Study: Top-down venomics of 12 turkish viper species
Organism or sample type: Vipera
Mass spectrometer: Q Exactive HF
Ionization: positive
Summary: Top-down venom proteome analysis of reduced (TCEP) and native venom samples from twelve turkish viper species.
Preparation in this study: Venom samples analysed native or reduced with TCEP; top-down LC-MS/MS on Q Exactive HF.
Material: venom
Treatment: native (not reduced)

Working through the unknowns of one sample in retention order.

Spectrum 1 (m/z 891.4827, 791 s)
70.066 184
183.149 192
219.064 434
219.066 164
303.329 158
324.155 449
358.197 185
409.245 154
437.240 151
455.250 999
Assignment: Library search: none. Formula: undetermined. Small ions: 70.066 C4H8N+. Often a marker: 70.066 (proline immonium); isomers are possible.

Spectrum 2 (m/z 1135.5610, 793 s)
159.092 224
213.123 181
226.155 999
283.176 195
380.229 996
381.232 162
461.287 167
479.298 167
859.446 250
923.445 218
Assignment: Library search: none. Formula: undetermined. Small ions: 159.092 C10H11N2+. Often a marker: 159.092 (tryptophan immonium); isomers are possible.

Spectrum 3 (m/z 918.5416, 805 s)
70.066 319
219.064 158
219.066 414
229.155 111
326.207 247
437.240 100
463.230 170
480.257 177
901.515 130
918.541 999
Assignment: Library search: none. Formula: undetermined. Mass differences fit NH3 to 901.515. Small ions: 70.066 C4H8N+. Often a marker: 70.066 (proline immonium); isomers are possible.

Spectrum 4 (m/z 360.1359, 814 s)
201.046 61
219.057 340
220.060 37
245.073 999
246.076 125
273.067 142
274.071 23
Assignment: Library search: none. Ranked ion formulas (unconfirmed): C19H23NO4P+ 0.84; C18H19FN3O4+ 0.10. If right, neutral C19H22NO4P, [M+H]+.

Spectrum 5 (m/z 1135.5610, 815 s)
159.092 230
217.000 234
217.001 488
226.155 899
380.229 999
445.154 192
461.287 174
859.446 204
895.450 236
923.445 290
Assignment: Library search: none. Formula: undetermined. Small ions: 159.092 C10H11N2+. Often a marker: 159.092 (tryptophan immonium); isomers are possible.

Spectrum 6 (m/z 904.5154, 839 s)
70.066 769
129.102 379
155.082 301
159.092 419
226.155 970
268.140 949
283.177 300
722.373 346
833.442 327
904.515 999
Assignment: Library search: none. Formula: undetermined. Small ions: 159.092 C10H11N2+, 155.082 C7H11N2O2+, 129.102 C6H13N2O+, 70.066 C4H8N+. Often a marker: 159.092 (tryptophan immonium), 70.066 (proline immonium); isomers are possible.

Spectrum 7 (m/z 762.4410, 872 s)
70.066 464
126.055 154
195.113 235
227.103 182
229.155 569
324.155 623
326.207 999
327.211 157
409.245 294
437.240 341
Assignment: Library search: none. Formula: undetermined. Small ions: 126.055 C6H8NO2+, 70.066 C4H8N+. Often a marker: 70.066 (proline immonium); isomers are possible.

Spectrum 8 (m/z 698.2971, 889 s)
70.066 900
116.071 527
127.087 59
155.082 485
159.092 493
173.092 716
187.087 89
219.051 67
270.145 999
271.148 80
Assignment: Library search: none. Ranked ion formulas (unconfirmed): C28H48N3O17+ 0.11. Small ions: 173.092 C7H13N2O3+, 159.092 C10H11N2+, 155.082 C7H11N2O2+, 127.087 C6H11N2O+, 116.071 C5H10NO2+, 70.066 C4H8N+. Often a marker: 159.092 (tryptophan immonium), 70.066 (proline immonium); isomers are possible.
